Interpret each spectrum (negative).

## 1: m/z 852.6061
{"peak_list": [[301.217, 2], [750.544, 3], [778.575, 100, "C45H81NO7P-"], [852.608, 10, "precursor"]]}
-> Probably PC O-38:5, C46H84NO7P, as [M+CH3COO]-. Eluted at 39 s. CE 30.

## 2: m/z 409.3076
{"peak_list": [[59.014, 54, "C2H3O2-"], [133.103, 5, "C10H13-"], [163.148, 4], [177.167, 5], [229.200, 3], [259.242, 4, "C19H31-"], [311.278, 11], [331.262, 4, "C22H35O2-"], [365.320, 63, "C27H41-"], [409.310, 100, "precursor"]]}
-> A weak lead: FA 28:7, C28H42O2, [M-H]-. Eluted at 37 s. CE 30.

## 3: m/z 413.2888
{"peak_list": [[169.123, 10, "C10H17O2-"], [211.133, 15, "C12H19O3-"], [239.164, 11, "C14H23O3-"], [241.180, 18, "C14H25O3-"], [249.185, 19, "C16H25O2-"], [255.159, 10, "C14H23O4-"], [293.175, 100], [321.242, 38, "C20H33O3-"], [325.202, 94, "C18H29O5-"], [345.241, 26, "C22H33O3-"]]}
-> Tentative composition C23H41O6-. Eluted at 38 s. CE 30.

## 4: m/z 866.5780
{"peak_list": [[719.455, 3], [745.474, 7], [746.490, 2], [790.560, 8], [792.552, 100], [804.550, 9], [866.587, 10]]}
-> A weak lead: PC 38:6, C46H80NO8P, [M+CH3COO]-. The selected precursor is its M+2 isotope peak. Eluted at 41 s. CE 30.

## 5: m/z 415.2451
{"peak_list": [[57.035, 5, "C3H5O-"], [59.013, 23, "C2H3O2-"], [65.998, 18], [112.040, 75], [129.020, 100, "C5H5O4-"], [142.049, 7], [208.022, 27], [254.068, 4], [297.220, 18, "C21H29O-"], [341.216, 6]]}
-> Ion formula C25H35O5-; adduct and structure open. This scan alone may not settle the call. Eluted at 36 s. CE 30.

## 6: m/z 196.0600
{"peak_list": [[65.999, 100, "C3NO-"], [71.014, 12, "C3H3O2-"], [112.041, 6, "C5H6NO2-"]]}
-> Tentative composition C9H10NO4-. This ion alone may not settle the call. Eluted at 42 s. CE 30.

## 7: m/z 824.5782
{"peak_list": [[301.216, 5, "C20H29O2-"], [750.545, 100, "C43H77NO7P-"], [824.583, 8, "precursor"]]}
-> Likely formula C44H80NO7P ([M+CH3COO]-, ion C46H83NO9P-). Class: Glycerophospholipids. Eluted at 40 s. CE 30.

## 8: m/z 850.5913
{"peak_list": [[776.558, 100, "C45H79NO7P-"], [850.589, 7, "precursor"]]}
-> Probably PC O-38:6, C46H82NO7P, as [M+CH3COO]-. Eluted at 40 s. CE 30.

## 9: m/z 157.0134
{"peak_list": [[41.001, 3], [41.999, 3], [44.999, 100, "CHO2-"], [52.018, 4], [53.022, 2], [59.015, 12], [66.001, 2], [79.960, 3], [87.009, 4], [114.021, 6]]}
-> Tentative composition C6H5O5-. This scan alone may not settle the call. Eluted at 37 s. CE 30.

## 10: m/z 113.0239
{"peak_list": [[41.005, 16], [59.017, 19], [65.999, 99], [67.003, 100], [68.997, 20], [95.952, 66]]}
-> Likely formula C5H6O3 ([M-H]-, ion C5H5O3-). Much of the strong signal is not assigned to this ion. Eluted at 41 s. CE 30.

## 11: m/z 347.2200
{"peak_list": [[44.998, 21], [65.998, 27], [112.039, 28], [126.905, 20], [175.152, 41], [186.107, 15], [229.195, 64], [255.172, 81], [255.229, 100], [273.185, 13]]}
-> Ion formula C21H31O4-; adduct and structure open. This scan alone may not settle the call. Much of the strong signal is not assigned to this ion. Eluted at 36 s. CE 30.

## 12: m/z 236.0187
{"peak_list": [[65.999, 100, "C3NO-"], [80.964, 7]]}
-> Tentative composition C10H6NO6-. This scan alone may not settle the call. Eluted at 37 s. CE 30.

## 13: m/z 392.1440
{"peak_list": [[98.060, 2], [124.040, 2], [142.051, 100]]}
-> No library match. Ranked ion formulas (unconfirmed): C18H22N3O7- (100% of fragment height). Small ions: 142.051 C6H8NO3-. Eluted at 36 s. CE 30.

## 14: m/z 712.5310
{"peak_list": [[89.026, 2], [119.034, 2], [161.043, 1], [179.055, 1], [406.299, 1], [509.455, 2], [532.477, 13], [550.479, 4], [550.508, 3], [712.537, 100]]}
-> Tentative composition C40H74NO9-. This scan alone may not settle the call. Eluted at 42 s. CE 30.

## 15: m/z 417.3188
{"peak_list": [[59.014, 100, "C2H3O2-"], [255.231, 7]]}
-> Tentative composition C23H45O6-. This scan alone may not settle the call. Eluted at 42 s. CE 30.

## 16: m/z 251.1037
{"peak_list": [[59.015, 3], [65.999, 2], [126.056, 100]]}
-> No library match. Ranked ion formulas (unconfirmed): C12H15N2O4- (93% of fragment height). The first would be C12H16N2O4 as [M-H]-. Eluted at 37 s. CE 30.

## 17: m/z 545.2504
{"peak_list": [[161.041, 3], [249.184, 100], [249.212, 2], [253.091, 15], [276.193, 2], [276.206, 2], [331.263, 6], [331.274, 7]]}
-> Tentative composition C27H42ClO9-. This ion alone may not settle the call. Eluted at 43 s. CE 30.

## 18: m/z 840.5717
{"peak_list": [[705.479, 16], [706.491, 7], [749.541, 4], [764.556, 51], [766.538, 100, "C43H77NO8P-"], [778.528, 4], [779.594, 4], [780.574, 15], [790.526, 4], [840.576, 9, "precursor"]]}
-> Probably PC O-36:5;O, C44H80NO8P, as [M+CH3COO]-. This scan alone may not settle the call. Eluted at 41 s. CE 30.

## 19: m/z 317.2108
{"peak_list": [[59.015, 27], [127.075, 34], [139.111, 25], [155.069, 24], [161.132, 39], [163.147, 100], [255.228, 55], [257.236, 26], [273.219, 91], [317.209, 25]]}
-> Ion formula C20H29O3-; adduct and structure open. This ion alone may not settle the call. Eluted at 39 s. CE 30.

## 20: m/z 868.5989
{"peak_list": [[331.262, 2], [733.525, 4], [747.472, 2], [748.509, 2], [792.584, 12], [794.566, 100, "C45H81NO8P-"], [806.572, 7, "C46H81NO8P-"], [808.631, 8], [818.564, 3], [868.607, 13, "precursor"]]}
-> Tentative composition C48H87NO10P-. Eluted at 41 s. CE 30.

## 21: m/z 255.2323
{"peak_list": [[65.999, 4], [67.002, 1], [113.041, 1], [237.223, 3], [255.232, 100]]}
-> Tentative composition C16H31O2-. Eluted at 37 s. CE 30.

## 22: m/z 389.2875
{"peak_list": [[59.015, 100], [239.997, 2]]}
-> Tentative composition C21H41O6-. This scan alone may not settle the call. Eluted at 40 s. CE 30.

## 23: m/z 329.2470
{"peak_list": [[59.014, 33, "C2H3O2-"], [126.056, 6], [135.118, 5, "C10H15-"], [231.205, 5], [257.226, 7, "C19H29-"], [269.239, 6], [283.265, 5], [285.262, 10], [327.229, 4], [329.248, 100, "precursor"]]}
-> Likely formula C22H34O2 ([M-H]-, ion C22H33O2-). Eluted at 37 s. CE 30.

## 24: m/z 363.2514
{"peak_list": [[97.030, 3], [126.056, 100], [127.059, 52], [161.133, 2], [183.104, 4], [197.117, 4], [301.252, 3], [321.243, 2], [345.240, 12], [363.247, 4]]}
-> Ion formula C22H35O4-; adduct and structure open. This scan alone may not settle the call. Much of the strong signal is not assigned to this ion. Eluted at 39 s. CE 30.

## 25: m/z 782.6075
{"peak_list": [[179.057, 1, "C9H9NO3-•"], [327.292, 1, "C23H37N-•"], [332.275, 1], [333.265, 1, "C18H37O5-"], [602.552, 5, "C39H72NO3-"], [620.542, 1], [712.532, 1, "C40H74NO9-"], [712.553, 1, "C44H74NO6-"], [780.117, 1], [782.616, 100, "precursor"]]}
-> Probably HexCer 39:2;O3, C45H85NO9, as [M-H]-. This scan alone may not settle the call. Eluted at 42 s. CE 30.

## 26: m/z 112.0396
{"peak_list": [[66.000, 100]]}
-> Ion formula C5H6NO2-; adduct and structure open. This scan alone may not settle the call. Eluted at 36 s. CE 30.

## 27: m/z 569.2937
{"peak_list": [[161.046, 3], [175.148, 3], [229.196, 18, "C17H25-"], [253.092, 100, "C9H17O8-"], [273.185, 52, "C18H25O2-"]]}
-> A weak lead: MGMG 18:5, C27H42O9, [M+CH3COO]-. Eluted at 40 s. CE 30.

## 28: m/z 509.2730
{"peak_list": [[89.025, 3], [119.035, 2], [161.045, 5, "C6H9O5-"], [175.148, 2], [179.053, 3], [229.195, 28, "C17H25-"], [253.092, 100, "C9H17O8-"], [255.232, 2], [273.185, 46, "C18H25O2-"]]}
-> Probably MGMG 18:5, C27H42O9, as [M-H]-. Eluted at 40 s. CE 30.

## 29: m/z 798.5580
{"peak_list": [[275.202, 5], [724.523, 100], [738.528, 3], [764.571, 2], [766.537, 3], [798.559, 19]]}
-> Ion formula C44H81NO9P-; adduct and structure open. Eluted at 41 s. CE 30.

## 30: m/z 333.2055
{"peak_list": [[59.014, 72, "C2H3O2-"], [97.029, 40, "C5H5O2-"], [121.068, 39], [121.101, 40, "C9H13-"], [125.060, 39, "C7H9O2-"], [143.070, 100], [147.082, 73, "C10H11O-"], [161.130, 39], [253.196, 38, "C19H25-"], [271.207, 84, "C19H27O-"]]}
-> Likely formula C20H30O4 ([M-H]-, ion C20H29O4-). Eluted at 39 s. CE 30.

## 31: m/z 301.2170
{"peak_list": [[59.014, 100, "C2H3O2-"], [71.015, 4, "C3H3O2-"], [83.050, 6, "C5H7O-"], [121.102, 7, "C9H13-"], [135.117, 8, "C10H15-"], [149.133, 5, "C11H17-"], [229.200, 6], [255.233, 5], [257.228, 10, "C19H29-"], [301.217, 20, "precursor"]]}
-> A weak lead: FA 20:5, C20H30O2, [M-H]-. Eluted at 38 s. CE 30.

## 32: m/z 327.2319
{"peak_list": [[59.014, 100, "C2H3O2-"], [121.102, 16, "C9H13-"], [135.118, 12, "C10H15-"], [147.117, 5, "C11H15-"], [149.133, 5, "C11H17-"], [161.130, 6], [175.149, 7, "C13H19-"], [229.196, 6, "C17H25-"], [283.239, 10], [327.236, 5, "precursor"]]}
-> A weak lead: FA 22:6, C22H32O2, [M-H]-. Eluted at 37 s. CE 30.

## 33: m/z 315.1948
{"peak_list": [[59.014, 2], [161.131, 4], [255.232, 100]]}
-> Tentative composition C20H27O3-. This ion alone may not settle the call. Much of the strong signal is not assigned to this ion. Eluted at 39 s. CE 30.

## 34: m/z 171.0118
{"peak_list": [[79.958, 100], [106.043, 5], [107.050, 37, "C7H7O-"], [171.011, 34, "precursor"]]}
-> [M-H]- of C7H8O3S, probably p-Toluenesulfonic acid, Cc1ccc(S(=O)(=O)O)cc1. Class: Benzene and substituted derivatives. Eluted at 42 s. CE 30.
Chance of each structure for C7H8O3S [M-H]-: p-Toluenesulfonic acid, Cc1ccc(S(=O)(=O)O)cc1, p=80%; 2-Methylbenzenesulfonic acid, Cc1ccccc1S(=O)(=O)O, p=9%; other, p=11%

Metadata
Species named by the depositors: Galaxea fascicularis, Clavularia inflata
MS platform: ABI Sciex 6600 TripleTOF
Sample metadata: time: 72 h; treatment: heat stress (33 °C); method: HILIC, negative mode; material: whole coral holobiont
Dataset: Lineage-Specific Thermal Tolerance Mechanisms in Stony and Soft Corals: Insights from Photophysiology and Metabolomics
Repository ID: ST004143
